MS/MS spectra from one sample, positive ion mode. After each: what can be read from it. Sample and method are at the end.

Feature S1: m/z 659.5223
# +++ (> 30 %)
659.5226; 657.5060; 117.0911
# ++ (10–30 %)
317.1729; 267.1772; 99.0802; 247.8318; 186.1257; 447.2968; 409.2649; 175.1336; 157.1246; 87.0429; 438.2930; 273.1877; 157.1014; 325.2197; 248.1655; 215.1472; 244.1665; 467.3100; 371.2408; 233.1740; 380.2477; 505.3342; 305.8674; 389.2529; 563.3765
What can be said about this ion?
Fragments with one fitting formula: 157.1014 C12H13+, 117.0911 C6H13O2+. Formula: undetermined. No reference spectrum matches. Elutes at 10.1 min.

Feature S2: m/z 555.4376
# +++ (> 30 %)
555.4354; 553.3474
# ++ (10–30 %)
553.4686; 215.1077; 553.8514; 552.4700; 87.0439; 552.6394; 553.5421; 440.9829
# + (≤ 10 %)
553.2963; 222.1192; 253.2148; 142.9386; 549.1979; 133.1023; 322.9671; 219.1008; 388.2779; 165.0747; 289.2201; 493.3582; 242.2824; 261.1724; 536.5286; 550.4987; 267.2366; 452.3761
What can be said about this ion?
Fragments with one fitting formula: 87.0439 C4H7O2+. Formula: undetermined. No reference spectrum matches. Elutes at 10.1 min.

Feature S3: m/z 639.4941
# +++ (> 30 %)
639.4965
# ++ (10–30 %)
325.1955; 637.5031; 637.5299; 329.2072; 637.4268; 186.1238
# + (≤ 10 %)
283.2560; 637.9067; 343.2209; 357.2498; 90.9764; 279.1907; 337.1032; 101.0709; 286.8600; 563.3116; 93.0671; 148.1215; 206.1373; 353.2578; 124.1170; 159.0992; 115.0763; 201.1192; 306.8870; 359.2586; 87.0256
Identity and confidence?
Fragments with one fitting formula: 115.0763 C6H11O2+, 101.0709 C4H9N2O+. Formula: undetermined. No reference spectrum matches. Elutes at 10.1 min.

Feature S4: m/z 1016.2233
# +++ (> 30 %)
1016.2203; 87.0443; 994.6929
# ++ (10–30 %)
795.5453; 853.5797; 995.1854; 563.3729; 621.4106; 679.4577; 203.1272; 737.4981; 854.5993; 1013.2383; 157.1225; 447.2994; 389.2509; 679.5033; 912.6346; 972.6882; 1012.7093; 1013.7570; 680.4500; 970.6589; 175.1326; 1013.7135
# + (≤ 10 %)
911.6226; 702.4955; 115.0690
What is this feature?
Fragments with one fitting formula: 157.1225 C9H17O2+, 87.0443 C4H7O2+. Formula: undetermined. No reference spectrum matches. Elutes at 10.2 min.

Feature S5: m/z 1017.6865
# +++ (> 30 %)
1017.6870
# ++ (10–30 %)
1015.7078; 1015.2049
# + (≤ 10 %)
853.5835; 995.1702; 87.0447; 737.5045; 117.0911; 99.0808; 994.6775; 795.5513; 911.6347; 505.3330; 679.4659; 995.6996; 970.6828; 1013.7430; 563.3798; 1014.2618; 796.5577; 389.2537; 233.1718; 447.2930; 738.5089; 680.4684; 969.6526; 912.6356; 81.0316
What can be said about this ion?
Fragments with one fitting formula: 117.0911 C6H13O2+, 99.0808 C6H11O+, 87.0447 C4H7O2+. Formula: undetermined. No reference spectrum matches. Elutes at 10.2 min.

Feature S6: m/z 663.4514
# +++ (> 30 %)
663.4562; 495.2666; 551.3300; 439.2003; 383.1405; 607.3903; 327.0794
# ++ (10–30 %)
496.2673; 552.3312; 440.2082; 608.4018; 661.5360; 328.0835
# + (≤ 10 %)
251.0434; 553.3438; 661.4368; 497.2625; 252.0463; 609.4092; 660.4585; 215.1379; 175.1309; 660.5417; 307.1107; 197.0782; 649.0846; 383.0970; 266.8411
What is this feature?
Likely Tris(2,4-di-tert-butylphenyl)phosphate, CC(C)(C)c1ccc(OP(=O)(Oc2ccc(C(C)(C)C)cc2C(C)(C)C)Oc2ccc(C(C)(C)C)cc2C(C)(C)C)c(C(C)(C)C)c1 (C42H63O4P, [M+H]+). Elutes at 10.3 min.
Candidates for C42H63O4P [M+H]+, with the chance of each: Tris(2,4-di-tert-butylphenyl)phosphate, CC(C)(C)c1ccc(OP(=O)(Oc2ccc(C(C)(C)C)cc2C(C)(C)C)Oc2ccc(C(C)(C)C)cc2C(C)(C)C)c(C(C)(C)C)c1, p=0.81 | none of these, p=0.19
Annotated peaks: 663.4562 precursor | 609.4092 C38H58O4P+ loss of C4H6 | 608.4018 C38H57O4P+• | 607.3903 C38H56O4P+ loss of C4H8 | 553.3438 C34H50O4P+ | 551.3300 C34H48O4P+ | 495.2666 C30H40O4P+ | 383.1405 C22H24O4P+

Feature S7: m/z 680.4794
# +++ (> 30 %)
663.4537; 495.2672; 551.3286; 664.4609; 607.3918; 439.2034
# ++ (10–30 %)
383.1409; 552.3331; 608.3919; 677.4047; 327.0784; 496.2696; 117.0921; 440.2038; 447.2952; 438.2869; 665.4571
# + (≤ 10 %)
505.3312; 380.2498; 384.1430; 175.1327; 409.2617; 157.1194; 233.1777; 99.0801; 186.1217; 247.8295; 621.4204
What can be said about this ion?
Likely Tris(2,4-di-tert-butylphenyl)phosphate, CC(C)(C)c1ccc(OP(=O)(Oc2ccc(C(C)(C)C)cc2C(C)(C)C)Oc2ccc(C(C)(C)C)cc2C(C)(C)C)c(C(C)(C)C)c1 (C42H63O4P, [M+NH4]+). Elutes at 10.3 min.
Candidates for C42H63O4P [M+NH4]+, with the chance of each: Tris(2,4-di-tert-butylphenyl)phosphate, CC(C)(C)c1ccc(OP(=O)(Oc2ccc(C(C)(C)C)cc2C(C)(C)C)Oc2ccc(C(C)(C)C)cc2C(C)(C)C)c(C(C)(C)C)c1, p=0.79 | none of these, p=0.21
Annotated peaks: 664.4609 C42H65O4P+• | 663.4537 C42H64O4P+ loss of NH3 | 607.3918 C38H56O4P+ loss of C4H11N | 551.3286 C34H48O4P+ | 495.2672 C30H40O4P+ | 439.2034 C26H32O4P+ | 383.1409 C22H24O4P+ | 327.0784 C18H16O4P+ | 99.0801 C6H11O+

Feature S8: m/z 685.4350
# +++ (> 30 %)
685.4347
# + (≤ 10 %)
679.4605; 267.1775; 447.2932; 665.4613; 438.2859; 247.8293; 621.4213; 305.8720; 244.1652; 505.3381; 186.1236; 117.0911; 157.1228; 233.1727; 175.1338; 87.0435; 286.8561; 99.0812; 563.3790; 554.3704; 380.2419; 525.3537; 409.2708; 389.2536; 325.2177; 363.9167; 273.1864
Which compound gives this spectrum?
Ion formula probably C42H63NaO4P+. Another ion of the same compound would help confirm this. Elutes at 10.3 min.

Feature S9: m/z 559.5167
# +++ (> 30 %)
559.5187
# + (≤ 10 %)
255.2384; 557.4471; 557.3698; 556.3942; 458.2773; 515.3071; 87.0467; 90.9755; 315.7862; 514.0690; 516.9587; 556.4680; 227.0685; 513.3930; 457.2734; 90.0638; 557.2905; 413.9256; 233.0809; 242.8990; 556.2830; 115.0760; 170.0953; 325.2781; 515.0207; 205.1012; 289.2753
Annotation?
Ion formula probably C34H68N2NaO2+. Another ion of the same compound would help confirm this. Elutes at 10.4 min.

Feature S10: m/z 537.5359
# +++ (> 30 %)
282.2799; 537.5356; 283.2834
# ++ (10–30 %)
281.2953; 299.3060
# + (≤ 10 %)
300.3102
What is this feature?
Tentatively N-[2-(hexadecanoylamino)ethyl]hexadecanamide, CCCCCCCCCCCCCCCC(=O)NCCNC(=O)CCCCCCCCCCCCCCC or a related isomer (C34H68N2O2, [M+H]+). A better scan would help confirm this. Elutes at 10.4 min.
Candidates for C34H68N2O2 [M+H]+, with the chance of each: N-[2-(hexadecanoylamino)ethyl]hexadecanamide, CCCCCCCCCCCCCCCC(=O)NCCNC(=O)CCCCCCCCCCCCCCC, p=0.70 | none of these, p=0.30
Annotated peaks: 537.5356 precursor | 299.3060 C18H39N2O+ | 282.2799 C18H36NO+ | 281.2953 C18H37N2+

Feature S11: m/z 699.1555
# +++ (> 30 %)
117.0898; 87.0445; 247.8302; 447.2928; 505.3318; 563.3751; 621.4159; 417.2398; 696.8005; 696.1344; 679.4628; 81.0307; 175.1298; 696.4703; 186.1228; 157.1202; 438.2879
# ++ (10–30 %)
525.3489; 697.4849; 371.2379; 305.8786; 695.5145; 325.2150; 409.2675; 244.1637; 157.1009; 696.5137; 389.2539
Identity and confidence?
Fragments with one fitting formula: 157.1009 C12H13+, 87.0445 C4H7O2+. Formula: undetermined. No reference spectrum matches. Elutes at 10.5 min.

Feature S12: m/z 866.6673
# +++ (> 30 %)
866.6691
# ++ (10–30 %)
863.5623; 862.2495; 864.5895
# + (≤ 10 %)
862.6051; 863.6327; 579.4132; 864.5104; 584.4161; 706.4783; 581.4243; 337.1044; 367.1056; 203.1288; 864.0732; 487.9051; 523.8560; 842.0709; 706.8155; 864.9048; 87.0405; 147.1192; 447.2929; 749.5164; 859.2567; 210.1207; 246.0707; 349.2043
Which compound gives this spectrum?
Ion formula probably C48H93NNaO10+. Another ion of the same compound would help confirm this. Elutes at 10.6 min.

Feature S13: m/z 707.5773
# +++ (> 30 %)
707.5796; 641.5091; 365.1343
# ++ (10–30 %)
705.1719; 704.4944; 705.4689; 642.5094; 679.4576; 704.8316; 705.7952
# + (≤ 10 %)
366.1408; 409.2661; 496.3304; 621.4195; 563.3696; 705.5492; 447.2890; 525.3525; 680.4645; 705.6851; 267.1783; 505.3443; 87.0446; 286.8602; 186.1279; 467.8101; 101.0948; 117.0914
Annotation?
Fragments with one fitting formula: 117.0914 C6H13O2+, 87.0446 C4H7O2+. Formula: undetermined. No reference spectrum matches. Elutes at 10.7 min.

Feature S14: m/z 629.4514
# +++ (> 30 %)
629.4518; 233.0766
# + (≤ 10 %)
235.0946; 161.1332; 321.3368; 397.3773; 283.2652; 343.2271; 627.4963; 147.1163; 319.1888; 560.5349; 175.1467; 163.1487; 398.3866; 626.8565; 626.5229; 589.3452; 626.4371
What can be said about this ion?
Ion formula probably C37H61N2O6+. A better scan would help confirm this. Elutes at 10.8 min.
Annotated peaks: 629.4518 precursor | 397.3773 C24H49N2O2+ | 343.2271 C22H31O3+ | 233.0766 C8H13N2O6+ | 163.1487 C12H19+ | 161.1332 C12H17+ | 147.1163 C11H15+

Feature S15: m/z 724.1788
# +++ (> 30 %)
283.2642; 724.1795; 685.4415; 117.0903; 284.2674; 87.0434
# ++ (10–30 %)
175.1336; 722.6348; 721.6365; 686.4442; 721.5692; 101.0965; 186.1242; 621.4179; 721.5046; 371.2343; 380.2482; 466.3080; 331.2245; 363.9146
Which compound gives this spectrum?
Fragments with one fitting formula: 101.0965 C6H13O+, 87.0434 C4H7O2+. Formula: undetermined. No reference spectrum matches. Elutes at 10.8 min.

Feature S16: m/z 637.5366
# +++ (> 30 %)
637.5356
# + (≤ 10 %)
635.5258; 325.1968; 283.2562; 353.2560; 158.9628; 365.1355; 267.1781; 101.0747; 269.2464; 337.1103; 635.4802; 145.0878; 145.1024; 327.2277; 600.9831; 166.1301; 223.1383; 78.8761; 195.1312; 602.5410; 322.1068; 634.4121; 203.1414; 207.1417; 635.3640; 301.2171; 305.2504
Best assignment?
Likely inorganic or metal-containing ion. A better scan would help confirm this. Elutes at 10.8 min.

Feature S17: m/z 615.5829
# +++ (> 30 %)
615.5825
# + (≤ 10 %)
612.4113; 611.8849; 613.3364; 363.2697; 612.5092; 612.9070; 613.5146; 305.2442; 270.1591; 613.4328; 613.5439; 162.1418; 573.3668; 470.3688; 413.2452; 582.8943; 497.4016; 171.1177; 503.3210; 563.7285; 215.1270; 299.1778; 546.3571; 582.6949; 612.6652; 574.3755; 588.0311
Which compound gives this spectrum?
Ion formula probably C38H76N2NaO2+. Another ion of the same compound would help confirm this. Elutes at 10.8 min.

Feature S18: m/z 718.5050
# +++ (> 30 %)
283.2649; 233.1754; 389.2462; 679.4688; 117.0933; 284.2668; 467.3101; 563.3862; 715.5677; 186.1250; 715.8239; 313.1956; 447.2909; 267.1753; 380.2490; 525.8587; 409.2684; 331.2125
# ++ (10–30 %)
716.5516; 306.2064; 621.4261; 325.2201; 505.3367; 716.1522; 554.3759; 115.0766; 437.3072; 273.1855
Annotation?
Formula: undetermined. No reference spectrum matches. Elutes at 10.8 min.

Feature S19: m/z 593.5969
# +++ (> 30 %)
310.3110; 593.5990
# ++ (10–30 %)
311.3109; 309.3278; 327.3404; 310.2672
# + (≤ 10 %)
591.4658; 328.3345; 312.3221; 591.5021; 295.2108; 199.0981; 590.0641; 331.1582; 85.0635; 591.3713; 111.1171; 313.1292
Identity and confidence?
Tentatively CCCCCCCCCCCCCCCCCC(=O)NCCNC(=O)CCCCCCCCCCCCCCCCC or a related isomer (C38H76N2O2, [M+H]+). A better scan would help confirm this. Elutes at 10.9 min.
Candidates for C38H76N2O2 [M+H]+, with the chance of each: CCCCCCCCCCCCCCCCCC(=O)NCCNC(=O)CCCCCCCCCCCCCCCCC, p=0.62 | CC(C)CCCCCCCCCCCCCCC(=O)NCCNC(=O)CCCCCCCCCCCCCCC(C)C, p=0.07 | none of these, p=0.31
Annotated peaks: 593.5990 precursor | 310.3110 C20H40NO+ | 309.3278 C20H41N2+ | 111.1171 C8H15+

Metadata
Organism or sample type: Homo sapiens
Mass spectrometer: maXis
Material: feces
Title: Danone fermentation study
MassIVE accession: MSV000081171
